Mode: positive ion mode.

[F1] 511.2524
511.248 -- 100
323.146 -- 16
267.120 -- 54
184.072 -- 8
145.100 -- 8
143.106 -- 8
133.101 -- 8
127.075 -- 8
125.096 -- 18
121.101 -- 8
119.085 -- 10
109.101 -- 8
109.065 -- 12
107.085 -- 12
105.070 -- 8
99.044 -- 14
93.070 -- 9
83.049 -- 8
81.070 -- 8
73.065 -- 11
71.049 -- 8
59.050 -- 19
Small ions: 145.100 C11H13+, 119.085 C9H11+, 109.101 C8H13+, 107.085 C8H11+, 105.070 C8H9+, 93.070 C7H9+, 81.070 C6H9+, 59.050 C3H7O+. Candidate ion formulas, none certain: C21H39N2O12+ (score 0.09, explains 100%). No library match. Retention 238 s.

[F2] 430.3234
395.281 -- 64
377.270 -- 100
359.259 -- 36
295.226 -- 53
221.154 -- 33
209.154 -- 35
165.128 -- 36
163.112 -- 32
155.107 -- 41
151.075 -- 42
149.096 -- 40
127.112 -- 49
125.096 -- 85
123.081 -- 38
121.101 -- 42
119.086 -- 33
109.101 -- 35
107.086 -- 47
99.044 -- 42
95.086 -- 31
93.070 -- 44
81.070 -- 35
Small ions: 119.086 C9H11+, 109.101 C8H13+, 107.086 C8H11+, 95.086 C7H11+, 93.070 C7H9+, 81.070 C6H9+. No formula scored well. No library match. Retention 238 s.

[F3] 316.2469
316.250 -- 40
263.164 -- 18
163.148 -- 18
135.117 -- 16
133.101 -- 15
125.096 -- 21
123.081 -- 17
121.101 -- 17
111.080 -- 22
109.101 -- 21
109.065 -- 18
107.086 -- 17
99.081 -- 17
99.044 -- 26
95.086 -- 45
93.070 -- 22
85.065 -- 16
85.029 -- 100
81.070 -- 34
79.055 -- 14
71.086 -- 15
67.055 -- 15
Ion formula C17H34NO4+; adduct and structure open. This scan alone may not settle the call. Retention 239 s.
Peak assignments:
m/z 67.055 C5H7+
m/z 71.086 C5H11+
m/z 79.055 C6H7+
m/z 81.070 C6H9+
m/z 85.029 C4H5O2+
m/z 85.065 C5H9O+
m/z 93.070 C7H9+
m/z 95.086 C7H11+
m/z 99.044 C5H7O2+
m/z 99.081 C6H11O+
m/z 107.086 C8H11+
m/z 109.065 C7H9O+
m/z 109.101 C8H13+
m/z 111.080 C7H11O+
m/z 135.117 C10H15+
m/z 163.148 C12H19+
m/z 316.250 C17H34NO4+ (precursor)

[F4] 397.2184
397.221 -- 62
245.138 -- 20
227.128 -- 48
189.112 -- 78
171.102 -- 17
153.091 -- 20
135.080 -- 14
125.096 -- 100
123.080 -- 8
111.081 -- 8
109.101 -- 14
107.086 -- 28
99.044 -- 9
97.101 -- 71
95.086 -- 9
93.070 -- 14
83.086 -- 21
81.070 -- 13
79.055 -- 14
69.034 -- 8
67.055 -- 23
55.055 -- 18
Tentative composition C19H34NaO7+. Another ion of the same compound would help confirm this. Retention 239 s.
Peak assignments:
m/z 55.055 C4H7+
m/z 67.055 C5H7+
m/z 69.034 C4H5O+
m/z 79.055 C6H7+
m/z 81.070 C6H9+
m/z 83.086 C6H11+
m/z 93.070 C7H9+
m/z 95.086 C7H11+
m/z 97.101 C7H13+
m/z 99.044 C5H7O2+
m/z 107.086 C8H11+
m/z 109.101 C8H13+
m/z 111.081 C7H11O+
m/z 135.080 C9H11O+
m/z 153.091 C9H13O2+
m/z 171.102 C9H15O3+
m/z 189.112 C9H17O4+
m/z 227.128 C12H19O4+
m/z 245.138 C12H21O5+
m/z 397.221 C19H34NaO7+ (precursor)

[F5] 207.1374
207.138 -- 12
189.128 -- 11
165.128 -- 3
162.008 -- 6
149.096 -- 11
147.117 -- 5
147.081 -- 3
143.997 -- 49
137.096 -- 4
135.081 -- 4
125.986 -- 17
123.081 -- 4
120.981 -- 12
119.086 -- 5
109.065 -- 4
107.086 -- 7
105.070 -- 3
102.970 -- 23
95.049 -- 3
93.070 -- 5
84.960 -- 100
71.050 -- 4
C13H19O2+; most likely C13H18O2 as [M+H]+. No structure assigned. Some main peaks are unassigned, so the spectrum may be mixed. Retention 241 s.

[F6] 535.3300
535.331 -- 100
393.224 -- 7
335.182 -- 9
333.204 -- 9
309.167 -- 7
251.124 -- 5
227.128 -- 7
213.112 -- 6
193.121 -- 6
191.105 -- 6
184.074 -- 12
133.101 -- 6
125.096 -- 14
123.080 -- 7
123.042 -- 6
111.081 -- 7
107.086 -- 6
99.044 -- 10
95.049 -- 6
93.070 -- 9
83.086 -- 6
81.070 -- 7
Small ions: 107.086 C8H11+, 99.044 C5H7O2+, 93.070 C7H9+, 83.086 C6H11+, 81.070 C6H9+. No formula scored well. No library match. Retention 242 s.

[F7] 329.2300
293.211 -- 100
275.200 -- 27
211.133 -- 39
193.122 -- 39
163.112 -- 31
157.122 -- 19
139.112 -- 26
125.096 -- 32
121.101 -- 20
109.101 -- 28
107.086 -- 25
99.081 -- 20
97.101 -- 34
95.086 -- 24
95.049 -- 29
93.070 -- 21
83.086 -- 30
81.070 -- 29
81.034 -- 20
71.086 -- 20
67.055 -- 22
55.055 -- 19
C18H33O5+; most likely C18H32O5 as [M+H]+. No structure assigned. Retention 242 s.
Peak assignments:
m/z 55.055 C4H7+
m/z 67.055 C5H7+
m/z 71.086 C5H11+
m/z 81.034 C5H5O+
m/z 81.070 C6H9+
m/z 83.086 C6H11+
m/z 93.070 C7H9+
m/z 95.049 C6H7O+
m/z 95.086 C7H11+
m/z 97.101 C7H13+
m/z 99.081 C6H11O+
m/z 107.086 C8H11+
m/z 109.101 C8H13+
m/z 139.112 C9H15O+
m/z 157.122 C9H17O2+
m/z 163.112 C11H15O+
m/z 211.133 C12H19O3+
m/z 275.200 C18H27O2+
m/z 293.211 C18H29O3+

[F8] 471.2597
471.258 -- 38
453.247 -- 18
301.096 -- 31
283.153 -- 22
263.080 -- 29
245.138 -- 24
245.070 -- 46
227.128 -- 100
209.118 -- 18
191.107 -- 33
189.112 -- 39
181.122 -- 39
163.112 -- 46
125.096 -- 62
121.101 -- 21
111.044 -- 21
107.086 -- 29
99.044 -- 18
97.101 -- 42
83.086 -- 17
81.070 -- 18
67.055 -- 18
Tentative composition C24H39O9+. This scan alone may not settle the call. Retention 243 s.
Peak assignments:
m/z 67.055 C5H7+
m/z 81.070 C6H9+
m/z 83.086 C6H11+
m/z 97.101 C7H13+
m/z 99.044 C5H7O2+
m/z 107.086 C8H11+
m/z 111.044 C6H7O2+
m/z 163.112 C11H15O+
m/z 181.122 C11H17O2+
m/z 189.112 C9H17O4+
m/z 191.107 C12H15O2+
m/z 209.118 C12H17O3+
m/z 227.128 C12H19O4+
m/z 245.138 C12H21O5+
m/z 283.153 C15H23O5+
m/z 453.247 C24H37O8+
m/z 471.258 C24H39O9+ (precursor)

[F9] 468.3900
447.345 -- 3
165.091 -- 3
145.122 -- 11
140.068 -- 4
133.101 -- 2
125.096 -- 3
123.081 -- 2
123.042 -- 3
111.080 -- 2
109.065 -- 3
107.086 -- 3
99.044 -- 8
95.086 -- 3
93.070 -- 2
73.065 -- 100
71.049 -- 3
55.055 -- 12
Tentative composition C24H54NO7+. Retention 244 s.
Peak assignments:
m/z 55.055 C4H7+
m/z 73.065 C4H9O+
m/z 99.044 C5H7O2+
m/z 145.122 C8H17O2+
Candidates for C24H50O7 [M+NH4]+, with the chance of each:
OCCCCOCCCCOCCCCOCCCCOCCCCOCCCCO, p=0.49
something else, p=0.51

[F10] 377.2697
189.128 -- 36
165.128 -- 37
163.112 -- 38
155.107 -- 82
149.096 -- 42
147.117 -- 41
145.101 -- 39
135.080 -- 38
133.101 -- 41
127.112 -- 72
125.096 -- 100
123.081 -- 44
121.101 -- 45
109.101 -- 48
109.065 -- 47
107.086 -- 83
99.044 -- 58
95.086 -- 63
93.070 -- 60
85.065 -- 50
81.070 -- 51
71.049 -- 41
Tentative composition C23H37O4+. Another ion of the same compound would help confirm this. Retention 244 s.
Peak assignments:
m/z 71.049 C4H7O+
m/z 81.070 C6H9+
m/z 85.065 C5H9O+
m/z 93.070 C7H9+
m/z 95.086 C7H11+
m/z 99.044 C5H7O2+
m/z 107.086 C8H11+
m/z 109.065 C7H9O+
m/z 109.101 C8H13+
m/z 127.112 C8H15O+
m/z 135.080 C9H11O+
m/z 145.101 C11H13+
m/z 147.117 C11H15+
m/z 149.096 C10H13O+
m/z 155.107 C9H15O2+
m/z 163.112 C11H15O+
m/z 165.128 C11H17O+
m/z 189.128 C13H17O+

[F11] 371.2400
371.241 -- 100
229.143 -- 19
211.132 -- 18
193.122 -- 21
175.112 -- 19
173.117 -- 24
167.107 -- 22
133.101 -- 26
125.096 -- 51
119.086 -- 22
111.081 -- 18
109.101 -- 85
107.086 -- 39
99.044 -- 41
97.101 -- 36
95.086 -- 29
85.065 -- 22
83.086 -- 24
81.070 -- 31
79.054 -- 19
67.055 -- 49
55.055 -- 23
Tentative composition C20H35O6+. Another ion of the same compound would help confirm this. Retention 246 s.
Peak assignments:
m/z 55.055 C4H7+
m/z 67.055 C5H7+
m/z 79.054 C6H7+
m/z 81.070 C6H9+
m/z 83.086 C6H11+
m/z 85.065 C5H9O+
m/z 95.086 C7H11+
m/z 97.101 C7H13+
m/z 99.044 C5H7O2+
m/z 107.086 C8H11+
m/z 109.101 C8H13+
m/z 111.081 C7H11O+
m/z 119.086 C9H11+
m/z 167.107 C10H15O2+
m/z 173.117 C9H17O3+
m/z 175.112 C12H15O+
m/z 193.122 C12H17O2+
m/z 211.132 C12H19O3+
m/z 229.143 C12H21O4+
m/z 371.241 C20H35O6+ (precursor)

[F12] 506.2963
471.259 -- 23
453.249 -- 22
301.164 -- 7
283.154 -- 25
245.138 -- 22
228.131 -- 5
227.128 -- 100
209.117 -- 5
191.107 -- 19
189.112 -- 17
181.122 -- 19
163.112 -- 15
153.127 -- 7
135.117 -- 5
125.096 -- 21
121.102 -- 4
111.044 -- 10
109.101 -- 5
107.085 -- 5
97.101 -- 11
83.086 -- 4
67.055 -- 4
C24H44NO10+; most likely C24H40O10 as [M+NH4]+. No structure assigned. Retention 246 s.
Peak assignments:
m/z 67.055 C5H7+
m/z 97.101 C7H13+
m/z 107.085 C8H11+
m/z 109.101 C8H13+
m/z 111.044 C6H7O2+
m/z 135.117 C10H15+
m/z 153.127 C10H17O+
m/z 163.112 C11H15O+
m/z 181.122 C11H17O2+
m/z 189.112 C9H17O4+
m/z 191.107 C12H15O2+
m/z 209.117 C12H17O3+
m/z 227.128 C12H19O4+
m/z 245.138 C12H21O5+
m/z 283.154 C15H23O5+
m/z 301.164 C15H25O6+
m/z 453.249 C24H37O8+
m/z 471.259 C24H39O9+

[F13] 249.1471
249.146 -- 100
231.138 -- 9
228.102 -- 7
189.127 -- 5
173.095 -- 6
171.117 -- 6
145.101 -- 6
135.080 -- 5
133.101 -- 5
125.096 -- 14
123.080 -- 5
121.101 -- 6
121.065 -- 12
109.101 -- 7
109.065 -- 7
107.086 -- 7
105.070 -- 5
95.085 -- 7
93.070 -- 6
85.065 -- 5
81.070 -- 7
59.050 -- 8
Neutral losses: H2O to 231.138. Candidate ion formulas, none certain: C15H21O3+ (score 0.84, explains 90%). If C15H21O3+: peaks explained: 231.138 C15H19O2+, 189.127 C13H17O+, 171.117 C13H15+, 145.101 C11H13+, 135.080 C9H11O+, 121.065 C8H9O+, 109.101 C8H13+, 109.065 C7H9O+, 107.086 C8H11+, 105.070 C8H9+, 95.085 C7H11+, 93.070 C7H9+, 85.065 C5H9O+, 81.070 C6H9+, 59.050 C3H7O+. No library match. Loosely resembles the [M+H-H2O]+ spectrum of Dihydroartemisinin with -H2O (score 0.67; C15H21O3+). Retention 250 s.

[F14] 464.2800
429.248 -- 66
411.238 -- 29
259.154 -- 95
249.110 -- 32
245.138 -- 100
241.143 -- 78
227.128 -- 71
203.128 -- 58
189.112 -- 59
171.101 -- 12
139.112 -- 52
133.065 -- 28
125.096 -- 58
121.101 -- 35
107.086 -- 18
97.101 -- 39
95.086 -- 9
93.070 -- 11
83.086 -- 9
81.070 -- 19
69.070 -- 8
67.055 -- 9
Small ions: 107.086 C8H11+, 97.101 C7H13+, 95.086 C7H11+, 93.070 C7H9+, 83.086 C6H11+, 81.070 C6H9+, 69.070 C5H9+, 67.055 C5H7+. No formula scored well. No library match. Retention 250 s.

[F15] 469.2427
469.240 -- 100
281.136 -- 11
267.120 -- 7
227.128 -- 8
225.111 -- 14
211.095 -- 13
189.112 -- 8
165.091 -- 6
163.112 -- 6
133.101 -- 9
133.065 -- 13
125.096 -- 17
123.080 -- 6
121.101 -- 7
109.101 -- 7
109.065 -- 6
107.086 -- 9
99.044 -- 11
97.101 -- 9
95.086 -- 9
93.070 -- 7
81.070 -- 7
Tentative composition C22H38NaO9+. Retention 251 s.
Peak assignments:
m/z 81.070 C6H9+
m/z 93.070 C7H9+
m/z 95.086 C7H11+
m/z 97.101 C7H13+
m/z 99.044 C5H7O2+
m/z 107.086 C8H11+
m/z 109.065 C7H9O+
m/z 109.101 C8H13+
m/z 133.065 C9H9O+
m/z 163.112 C11H15O+
m/z 165.091 C10H13O2+
m/z 189.112 C9H17O4+
m/z 211.095 C9H16NaO4+
m/z 227.128 C12H19O4+
m/z 267.120 C12H20NaO5+
m/z 281.136 C13H22NaO5+
m/z 469.240 C22H38NaO9+ (precursor)

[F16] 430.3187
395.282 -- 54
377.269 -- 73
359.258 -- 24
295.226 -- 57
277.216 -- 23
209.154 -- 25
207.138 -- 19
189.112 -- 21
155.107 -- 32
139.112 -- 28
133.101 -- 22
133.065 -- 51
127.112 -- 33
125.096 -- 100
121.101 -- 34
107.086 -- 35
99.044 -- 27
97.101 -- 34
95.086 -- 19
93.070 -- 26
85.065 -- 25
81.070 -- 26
C23H44NO6+; most likely C23H40O6 as [M+NH4]+. No structure assigned. Retention 251 s.
Peak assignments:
m/z 81.070 C6H9+
m/z 85.065 C5H9O+
m/z 93.070 C7H9+
m/z 95.086 C7H11+
m/z 97.101 C7H13+
m/z 99.044 C5H7O2+
m/z 107.086 C8H11+
m/z 127.112 C8H15O+
m/z 133.065 C9H9O+
m/z 139.112 C9H15O+
m/z 155.107 C9H15O2+
m/z 189.112 C9H17O4+
m/z 207.138 C13H19O2+
m/z 209.154 C13H21O2+
m/z 295.226 C18H31O3+
m/z 359.258 C23H35O3+
m/z 377.269 C23H37O4+
m/z 395.282 C23H39O5+

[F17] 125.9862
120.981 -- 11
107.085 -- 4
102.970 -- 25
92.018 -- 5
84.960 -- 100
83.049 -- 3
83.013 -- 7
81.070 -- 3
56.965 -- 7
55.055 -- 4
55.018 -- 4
Probably not a sample metabolite as such: calcium adduct ion, CaC3H4NO2+. Retention 252 s.

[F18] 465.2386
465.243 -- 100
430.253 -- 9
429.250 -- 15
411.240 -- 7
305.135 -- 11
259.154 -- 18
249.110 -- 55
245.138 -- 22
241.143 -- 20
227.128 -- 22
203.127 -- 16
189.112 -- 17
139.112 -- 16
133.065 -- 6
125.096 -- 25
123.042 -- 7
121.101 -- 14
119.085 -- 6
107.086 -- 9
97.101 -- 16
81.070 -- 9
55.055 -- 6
Small ions: 119.085 C9H11+, 107.086 C8H11+, 97.101 C7H13+, 81.070 C6H9+, 55.055 C4H7+. No formula scored well. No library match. Retention 252 s.

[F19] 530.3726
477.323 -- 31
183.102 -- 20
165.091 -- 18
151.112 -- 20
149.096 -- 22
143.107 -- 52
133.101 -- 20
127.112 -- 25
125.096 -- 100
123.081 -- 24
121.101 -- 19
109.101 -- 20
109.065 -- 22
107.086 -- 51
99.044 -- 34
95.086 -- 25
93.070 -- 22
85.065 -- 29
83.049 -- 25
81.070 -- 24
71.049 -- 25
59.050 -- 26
C28H52NO8+; most likely C28H48O8 as [M+NH4]+. No structure assigned. Retention 253 s.
Peak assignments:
m/z 59.050 C3H7O+
m/z 71.049 C4H7O+
m/z 81.070 C6H9+
m/z 83.049 C5H7O+
m/z 85.065 C5H9O+
m/z 93.070 C7H9+
m/z 95.086 C7H11+
m/z 99.044 C5H7O2+
m/z 107.086 C8H11+
m/z 109.065 C7H9O+
m/z 109.101 C8H13+
m/z 127.112 C8H15O+
m/z 143.107 C8H15O2+
m/z 149.096 C10H13O+
m/z 151.112 C10H15O+
m/z 165.091 C10H13O2+
m/z 183.102 C10H15O3+
m/z 477.323 C28H45O6+

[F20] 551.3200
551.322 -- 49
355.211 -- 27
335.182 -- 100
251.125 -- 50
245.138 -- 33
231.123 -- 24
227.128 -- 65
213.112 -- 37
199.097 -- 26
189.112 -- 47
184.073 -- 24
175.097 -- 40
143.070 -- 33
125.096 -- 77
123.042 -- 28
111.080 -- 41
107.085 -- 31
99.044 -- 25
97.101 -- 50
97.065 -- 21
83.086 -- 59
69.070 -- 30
C30H47O9+; most likely C30H48O10 as [M+H-H2O]+. No structure assigned. Class: Steroids and steroid derivatives. This scan alone may not settle the call. Retention 254 s.
Peak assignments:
m/z 69.070 C5H9+
m/z 83.086 C6H11+
m/z 97.065 C6H9O+
m/z 97.101 C7H13+
m/z 99.044 C5H7O2+
m/z 107.085 C8H11+
m/z 111.080 C7H11O+
m/z 143.070 C7H11O3+
m/z 175.097 C8H15O4+
m/z 184.073 C9H12O4+•
m/z 189.112 C9H17O4+
m/z 199.097 C10H15O4+
m/z 213.112 C11H17O4+
m/z 227.128 C12H19O4+
m/z 231.123 C11H19O5+
m/z 245.138 C12H21O5+
m/z 355.211 C19H31O6+
m/z 551.322 C30H47O9+ (precursor)

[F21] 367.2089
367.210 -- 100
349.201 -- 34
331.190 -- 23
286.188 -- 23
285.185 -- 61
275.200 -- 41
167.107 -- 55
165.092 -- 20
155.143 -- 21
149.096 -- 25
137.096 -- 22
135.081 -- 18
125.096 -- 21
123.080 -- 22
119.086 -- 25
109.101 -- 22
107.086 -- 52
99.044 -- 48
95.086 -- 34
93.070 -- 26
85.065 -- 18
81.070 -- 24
Tentative composition C20H31O6+. Another ion of the same compound would help confirm this. Retention 254 s.
Peak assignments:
m/z 81.070 C6H9+
m/z 85.065 C5H9O+
m/z 93.070 C7H9+
m/z 95.086 C7H11+
m/z 99.044 C5H7O2+
m/z 107.086 C8H11+
m/z 109.101 C8H13+
m/z 119.086 C9H11+
m/z 135.081 C9H11O+
m/z 137.096 C9H13O+
m/z 149.096 C10H13O+
m/z 155.143 C10H19O+
m/z 165.092 C10H13O2+
m/z 167.107 C10H15O2+
m/z 275.200 C18H27O2+
m/z 285.185 C19H25O2+
m/z 331.190 C20H27O4+
m/z 349.201 C20H29O5+
m/z 367.210 C20H31O6+ (precursor)

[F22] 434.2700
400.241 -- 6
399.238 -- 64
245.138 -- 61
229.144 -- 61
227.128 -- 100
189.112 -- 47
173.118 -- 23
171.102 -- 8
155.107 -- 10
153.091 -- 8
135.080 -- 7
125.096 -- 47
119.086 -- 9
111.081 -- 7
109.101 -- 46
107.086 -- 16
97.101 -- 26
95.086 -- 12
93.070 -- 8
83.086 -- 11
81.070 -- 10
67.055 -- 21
Small ions: 173.118 C9H17O3+, 119.086 C9H11+, 109.101 C8H13+, 107.086 C8H11+, 97.101 C7H13+, 95.086 C7H11+, 93.070 C7H9+, 83.086 C6H11+, 81.070 C6H9+, 67.055 C5H7+. No formula scored well. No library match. Retention 256 s.

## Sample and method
Species: Homo sapiens
Mass spectrometer: Q Exactive
Study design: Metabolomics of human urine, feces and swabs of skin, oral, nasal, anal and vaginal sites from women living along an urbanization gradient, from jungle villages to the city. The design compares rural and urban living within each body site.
Method: C18 positive ESI, Q Exactive
Material: vagina
Clinical group: healthy
Extract: ethanol-water (9:1)
Study: Amerindians UrbanizationGradient
Accession: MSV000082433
